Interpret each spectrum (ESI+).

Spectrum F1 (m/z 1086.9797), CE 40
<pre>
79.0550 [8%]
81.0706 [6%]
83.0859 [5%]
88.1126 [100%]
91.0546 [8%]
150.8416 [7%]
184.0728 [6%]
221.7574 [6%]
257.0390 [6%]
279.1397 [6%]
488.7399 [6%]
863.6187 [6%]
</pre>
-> Low-mass fragments fit 91.0546 C7H7+, 88.1126 C5H14N+, 83.0859 C6H11+, 81.0706 C6H9+, 79.0550 C6H7+. Observed at 16.9 min.

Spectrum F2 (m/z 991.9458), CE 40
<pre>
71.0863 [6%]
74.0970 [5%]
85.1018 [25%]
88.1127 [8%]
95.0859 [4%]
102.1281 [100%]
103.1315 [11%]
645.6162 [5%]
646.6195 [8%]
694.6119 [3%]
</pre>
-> Best ion formula, uncertain: C63H124NO6+. What was isolated is the M+1 isotope of that ion. Estimated probability 0.82. Observed at 16.9 min.

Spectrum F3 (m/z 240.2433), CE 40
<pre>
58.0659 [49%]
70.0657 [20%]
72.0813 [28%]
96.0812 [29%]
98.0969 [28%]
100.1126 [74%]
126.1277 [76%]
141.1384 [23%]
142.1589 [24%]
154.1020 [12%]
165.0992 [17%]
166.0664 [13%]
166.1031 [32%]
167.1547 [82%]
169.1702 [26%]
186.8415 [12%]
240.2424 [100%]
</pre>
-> Low-mass fragments fit 167.1547 C10H19N2+, 126.1277 C8H16N+, 100.1126 C6H14N+, 96.0812 C6H10N+, 58.0659 C3H8N+. Ranked ion formulas (unconfirmed): C14H30N3+, score 0.88. Top candidate: [M+H]+ of C14H29N3. Observed at 19.0 min.

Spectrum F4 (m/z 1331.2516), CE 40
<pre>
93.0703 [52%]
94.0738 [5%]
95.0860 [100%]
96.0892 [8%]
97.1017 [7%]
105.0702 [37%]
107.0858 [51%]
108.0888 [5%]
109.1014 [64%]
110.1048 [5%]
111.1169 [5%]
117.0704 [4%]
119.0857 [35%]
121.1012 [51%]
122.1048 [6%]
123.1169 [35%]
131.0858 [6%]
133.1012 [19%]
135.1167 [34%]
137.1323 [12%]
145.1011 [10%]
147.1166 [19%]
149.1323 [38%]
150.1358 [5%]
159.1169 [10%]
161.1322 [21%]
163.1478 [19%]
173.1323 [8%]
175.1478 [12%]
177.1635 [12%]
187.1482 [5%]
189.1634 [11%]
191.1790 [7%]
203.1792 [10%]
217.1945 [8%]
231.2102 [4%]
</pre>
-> Low-mass fragments fit 121.1012 C9H13+, 109.1014 C8H13+, 107.0858 C8H11+, 95.0860 C7H11+, 93.0703 C7H9+. Observed at 17.9 min.

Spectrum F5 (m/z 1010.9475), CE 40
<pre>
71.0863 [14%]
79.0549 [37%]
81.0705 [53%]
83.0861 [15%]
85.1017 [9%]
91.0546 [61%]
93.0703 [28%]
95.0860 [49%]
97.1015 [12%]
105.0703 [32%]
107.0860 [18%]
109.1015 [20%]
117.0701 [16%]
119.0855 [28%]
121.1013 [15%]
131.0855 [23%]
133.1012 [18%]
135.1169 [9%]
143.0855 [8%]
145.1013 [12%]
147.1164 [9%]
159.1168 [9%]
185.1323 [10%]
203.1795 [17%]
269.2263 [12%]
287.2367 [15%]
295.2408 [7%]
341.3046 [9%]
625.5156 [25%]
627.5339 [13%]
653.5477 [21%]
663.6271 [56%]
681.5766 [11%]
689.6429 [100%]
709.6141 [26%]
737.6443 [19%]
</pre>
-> Best ion formula, uncertain: C66H124NO5+. Another ion of the same compound would help confirm this. Estimated probability 0.61. Observed at 17.0 min.

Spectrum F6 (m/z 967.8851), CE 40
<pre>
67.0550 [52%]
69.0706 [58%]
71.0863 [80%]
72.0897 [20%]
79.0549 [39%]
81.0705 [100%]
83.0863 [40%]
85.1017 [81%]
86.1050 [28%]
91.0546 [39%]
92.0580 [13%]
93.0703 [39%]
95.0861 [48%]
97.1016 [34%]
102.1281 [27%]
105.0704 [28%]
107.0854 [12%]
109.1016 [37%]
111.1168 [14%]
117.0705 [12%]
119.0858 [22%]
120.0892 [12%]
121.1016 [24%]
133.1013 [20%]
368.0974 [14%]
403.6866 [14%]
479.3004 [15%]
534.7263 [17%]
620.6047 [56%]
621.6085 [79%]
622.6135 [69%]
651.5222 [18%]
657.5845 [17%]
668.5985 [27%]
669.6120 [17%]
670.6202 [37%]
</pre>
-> Low-mass fragments fit 85.1017 C6H13+, 81.0705 C6H9+, 71.0863 C5H11+, 69.0706 C5H9+, 67.0550 C5H7+. Observed at 16.9 min.

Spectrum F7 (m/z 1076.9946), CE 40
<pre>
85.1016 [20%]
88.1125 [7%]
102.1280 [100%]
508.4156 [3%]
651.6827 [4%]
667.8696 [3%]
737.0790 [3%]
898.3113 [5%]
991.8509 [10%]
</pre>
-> Low-mass fragments fit 102.1280 C6H16N+, 88.1125 C5H14N+, 85.1016 C6H13+. Observed at 17.1 min.

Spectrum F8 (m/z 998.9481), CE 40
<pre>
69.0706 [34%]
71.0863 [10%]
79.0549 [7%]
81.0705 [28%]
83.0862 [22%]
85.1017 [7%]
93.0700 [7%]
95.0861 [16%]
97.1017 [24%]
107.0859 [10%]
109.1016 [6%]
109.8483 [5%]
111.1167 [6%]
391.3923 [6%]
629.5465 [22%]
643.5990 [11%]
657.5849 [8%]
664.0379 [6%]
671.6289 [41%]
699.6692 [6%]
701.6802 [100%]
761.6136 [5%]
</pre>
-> Best ion formula, uncertain: C65H124NO5+. Another ion of the same compound would help confirm this. Estimated probability 0.70. Observed at 17.4 min.

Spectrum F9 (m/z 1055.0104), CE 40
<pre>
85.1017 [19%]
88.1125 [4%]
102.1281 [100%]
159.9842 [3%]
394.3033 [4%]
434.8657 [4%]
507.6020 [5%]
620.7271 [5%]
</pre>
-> Low-mass fragments fit 102.1281 C6H16N+, 85.1017 C6H13+. Observed at 17.3 min.

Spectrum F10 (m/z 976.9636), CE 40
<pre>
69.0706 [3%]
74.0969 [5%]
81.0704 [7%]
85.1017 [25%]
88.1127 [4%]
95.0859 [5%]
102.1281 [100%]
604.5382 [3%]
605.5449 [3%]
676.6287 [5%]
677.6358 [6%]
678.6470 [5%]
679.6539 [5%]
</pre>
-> Best ion formula, uncertain: C63H126NO5+. The call may need more than this one scan. Estimated probability 0.51. Observed at 17.2 min.

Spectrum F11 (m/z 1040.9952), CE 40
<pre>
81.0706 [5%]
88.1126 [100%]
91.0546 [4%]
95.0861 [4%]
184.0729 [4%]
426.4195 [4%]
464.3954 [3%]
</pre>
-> Best ion formula, uncertain: C68H130NO5+. Estimated probability 0.59. Observed at 17.2 min.
Candidates for C68H129NO5 [M+H]+, with the chance of each: N-(omega-linoleoyloxydotricontanoyl)sphingosine, CCCCCC=CCC=CCCCCCCCC(=O)OCCCCCCCCCCCCCCCCCCCCCCCCCCCCCCCC(=O)NC(CO)C(O)C=CCCCCCCCCCCCCC, p=22%; other, p=78%

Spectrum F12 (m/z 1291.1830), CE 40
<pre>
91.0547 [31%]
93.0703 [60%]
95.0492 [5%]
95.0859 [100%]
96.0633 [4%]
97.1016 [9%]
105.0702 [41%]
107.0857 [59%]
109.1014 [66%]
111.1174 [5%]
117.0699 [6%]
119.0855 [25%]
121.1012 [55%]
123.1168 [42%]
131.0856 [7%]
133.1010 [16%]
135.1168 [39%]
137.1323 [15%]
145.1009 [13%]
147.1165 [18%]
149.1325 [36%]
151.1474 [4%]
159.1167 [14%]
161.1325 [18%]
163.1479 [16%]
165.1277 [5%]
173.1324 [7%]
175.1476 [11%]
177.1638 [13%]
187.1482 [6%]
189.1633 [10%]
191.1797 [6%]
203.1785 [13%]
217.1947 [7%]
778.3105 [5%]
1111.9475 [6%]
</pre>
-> Low-mass fragments fit 121.1012 C9H13+, 109.1014 C8H13+, 107.0857 C8H11+, 95.0859 C7H11+, 93.0703 C7H9+. Observed at 18.0 min.

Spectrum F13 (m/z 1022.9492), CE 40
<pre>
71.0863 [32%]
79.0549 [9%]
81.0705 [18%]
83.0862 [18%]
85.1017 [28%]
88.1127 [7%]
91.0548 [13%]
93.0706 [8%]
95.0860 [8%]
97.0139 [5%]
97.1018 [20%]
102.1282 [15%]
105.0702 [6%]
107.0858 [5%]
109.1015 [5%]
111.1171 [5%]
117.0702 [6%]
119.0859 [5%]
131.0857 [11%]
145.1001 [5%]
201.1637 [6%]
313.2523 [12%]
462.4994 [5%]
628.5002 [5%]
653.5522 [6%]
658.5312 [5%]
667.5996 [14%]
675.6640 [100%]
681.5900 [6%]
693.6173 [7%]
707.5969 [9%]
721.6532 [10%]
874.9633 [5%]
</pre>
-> Best ion formula, uncertain: C67H124NO5+. Another ion of the same compound would help confirm this. Estimated probability 0.54. Observed at 17.4 min.

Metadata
Species: Mus musculus
MS platform: Thermo Q Exactive Plus Orbitrap
Time: 3 days post-surgery
Treatment: sham surgery (control)
Material: heart
Genotype: Fgf21 floxed control (wild type)
Method: positive ion mode, reversed phase C18
This injection: timepoint: 3 Days
Title: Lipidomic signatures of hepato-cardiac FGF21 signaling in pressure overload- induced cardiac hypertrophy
